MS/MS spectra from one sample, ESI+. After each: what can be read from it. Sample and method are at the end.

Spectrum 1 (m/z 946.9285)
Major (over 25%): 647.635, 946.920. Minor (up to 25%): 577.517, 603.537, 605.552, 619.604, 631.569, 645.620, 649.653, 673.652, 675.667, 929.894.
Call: Ion formula probably C61H120NO5+. tR 710 s.
Annotated peaks: m/z 946.920 C61H120NO5+ precursor | m/z 929.894 C61H117O5+ | m/z 675.667 C45H87O3+ | m/z 673.652 C45H85O3+ | m/z 649.653 C43H85O3+ | m/z 647.635 C43H83O3+ | m/z 645.620 C43H81O3+ | m/z 619.604 C41H79O3+

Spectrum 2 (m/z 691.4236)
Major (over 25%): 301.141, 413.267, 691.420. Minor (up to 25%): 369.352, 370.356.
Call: Ion formula probably C40H60NaO8+. A better scan would help confirm this. tR 713 s.

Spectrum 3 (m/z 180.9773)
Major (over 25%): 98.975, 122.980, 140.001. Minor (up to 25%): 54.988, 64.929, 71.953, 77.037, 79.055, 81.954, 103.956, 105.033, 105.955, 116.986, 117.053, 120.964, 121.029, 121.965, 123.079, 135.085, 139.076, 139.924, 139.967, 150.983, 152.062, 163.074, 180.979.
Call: Likely inorganic or metal-containing ion. tR 701 s.

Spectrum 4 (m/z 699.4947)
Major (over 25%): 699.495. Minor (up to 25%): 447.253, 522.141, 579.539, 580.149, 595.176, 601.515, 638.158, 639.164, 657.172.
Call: Likely formula C37H73O8P ([M+Na]+, ion C37H73NaO8P+). tR 705 s.

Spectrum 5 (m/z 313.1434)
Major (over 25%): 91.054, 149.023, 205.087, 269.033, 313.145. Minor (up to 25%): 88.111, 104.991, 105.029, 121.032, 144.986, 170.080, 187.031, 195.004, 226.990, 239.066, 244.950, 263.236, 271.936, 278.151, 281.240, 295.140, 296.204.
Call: Likely formula C19H20O4 ([M+H]+, ion C19H21O4+). A better scan would help confirm this. tR 684 s.
Structure candidates for C19H20O4 [M+H]+, most likely first: Benzyl butyl phthalate, CCCCOC(=O)c1ccccc1C(=O)OCc1ccccc1, p=0.42 | 1-O-benzyl 2-O-(2-methylpropyl) benzene-1,2-dicarboxylate, CC(C)COC(=O)c1ccccc1C(=O)OCc1ccccc1, p=0.03 | something else, p=0.55
Annotated peaks: m/z 313.145 C19H21O4+ precursor | m/z 205.087 C12H13O3+ | m/z 149.023 C8H5O3+ | m/z 91.054 C7H7+

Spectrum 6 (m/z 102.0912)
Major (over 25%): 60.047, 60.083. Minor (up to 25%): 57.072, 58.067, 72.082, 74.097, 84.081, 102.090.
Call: Ion formula probably C5H12NO+. Some main peaks are unassigned, so the spectrum may be mixed. tR 720 s.

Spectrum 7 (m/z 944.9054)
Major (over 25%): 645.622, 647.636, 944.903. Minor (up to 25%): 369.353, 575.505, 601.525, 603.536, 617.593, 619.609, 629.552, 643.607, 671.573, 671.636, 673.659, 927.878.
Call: Ion formula probably C61H118NO5+. Class: Glycerolipids. tR 695 s.
Annotated peaks: m/z 944.903 C61H118NO5+ precursor | m/z 927.878 C61H115O5+ | m/z 671.636 C45H83O3+ | m/z 647.636 C43H83O3+ | m/z 645.622 C43H81O3+ | m/z 603.536 C39H71O4+

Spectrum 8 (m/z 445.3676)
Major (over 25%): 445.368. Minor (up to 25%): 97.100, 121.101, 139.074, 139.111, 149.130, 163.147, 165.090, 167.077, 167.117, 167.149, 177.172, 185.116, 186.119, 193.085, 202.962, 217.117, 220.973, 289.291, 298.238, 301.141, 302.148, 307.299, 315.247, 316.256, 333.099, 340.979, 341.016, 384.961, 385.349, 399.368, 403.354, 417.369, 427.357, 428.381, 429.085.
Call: Ion formula probably C29H49O3+. A better scan would help confirm this. tR 718 s.
Annotated peaks: m/z 445.368 C29H49O3+ precursor | m/z 427.357 C29H47O2+ | m/z 417.369 C28H49O2+ | m/z 403.354 C27H47O2+ | m/z 385.349 C27H45O+ | m/z 307.299 C21H39O+ | m/z 289.291 C21H37+ | m/z 193.085 C11H13O3+ | m/z 185.116 C10H17O3+ | m/z 165.090 C10H13O2+ | m/z 163.147 C12H19+ | m/z 139.111 C9H15O+ | m/z 139.074 C8H11O2+ | m/z 121.101 C9H13+ | m/z 97.100 C7H13+

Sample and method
Organism: Mus musculus
Material: plasma
Treatment: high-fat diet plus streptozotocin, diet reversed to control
Strain: C57BL/6
Time: 24 weeks of age
Title: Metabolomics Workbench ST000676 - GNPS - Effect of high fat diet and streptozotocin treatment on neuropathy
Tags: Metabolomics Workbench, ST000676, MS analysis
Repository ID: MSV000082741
